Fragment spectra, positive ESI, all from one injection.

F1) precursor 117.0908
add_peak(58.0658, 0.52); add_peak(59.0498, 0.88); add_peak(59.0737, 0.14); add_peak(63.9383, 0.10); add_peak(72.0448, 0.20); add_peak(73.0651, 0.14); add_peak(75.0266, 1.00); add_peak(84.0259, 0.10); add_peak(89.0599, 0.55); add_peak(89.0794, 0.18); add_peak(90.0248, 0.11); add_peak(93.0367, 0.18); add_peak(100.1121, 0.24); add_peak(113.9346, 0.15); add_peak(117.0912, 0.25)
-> Ion formula probably C6H13O2+. Possibly formed in the source. Some main peaks are unassigned, so the spectrum may be mixed. Retention 841 s.

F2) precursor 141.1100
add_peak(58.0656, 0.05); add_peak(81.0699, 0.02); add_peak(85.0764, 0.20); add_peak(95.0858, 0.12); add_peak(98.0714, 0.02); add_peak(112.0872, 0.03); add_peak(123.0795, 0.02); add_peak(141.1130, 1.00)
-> C6H13N4+; most likely C6H12N4 as [M+H]+. No structure assigned. Retention 843 s.
Peak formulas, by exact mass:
m/z 58.0656 C3H8N+ loss of C3H5N3
m/z 85.0764 C4H9N2+ loss of C2H4N2
m/z 98.0714 C4H8N3+ loss of C2H5N
m/z 112.0872 C5H10N3+ loss of CH3N
m/z 123.0795 C6H9N3+•
m/z 141.1130 C6H13N4+ precursor
Candidates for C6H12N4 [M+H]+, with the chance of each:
Methenamine, C1N2CN3CN1CN(C2)C3 28%
1,3,5,7-tetrazatricyclo[5.1.1.13,5]decane, C1N2CN1CN1CN(C1)C2 15%
1,3,6,8-tetrazatricyclo[4.3.1.03,8]decane, C1CN2CN3CN1CN2C3 11%
none of these 46%

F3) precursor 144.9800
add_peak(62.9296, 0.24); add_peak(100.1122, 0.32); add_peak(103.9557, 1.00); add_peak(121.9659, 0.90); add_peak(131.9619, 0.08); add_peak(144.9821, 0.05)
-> Likely inorganic or metal-containing ion. Retention 843 s.

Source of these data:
Organisms in the study include: Bacteria, Fungi
Mass spectrometer: Q Exactive Plus
Study design: Building material coupons (OSB, MDF, gypsum, mold-resistant gypsum) were naturally inoculated at three locations, then wetted or kept dry at high humidity and swabbed over 30 days. Metabolomics, amplicon sequencing and qPCR were used to follow microbial and metabolic succession.
Material: building material coupon swab
Setting: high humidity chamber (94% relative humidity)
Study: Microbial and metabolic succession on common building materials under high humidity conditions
Keywords: metabolomics, built environment
Repository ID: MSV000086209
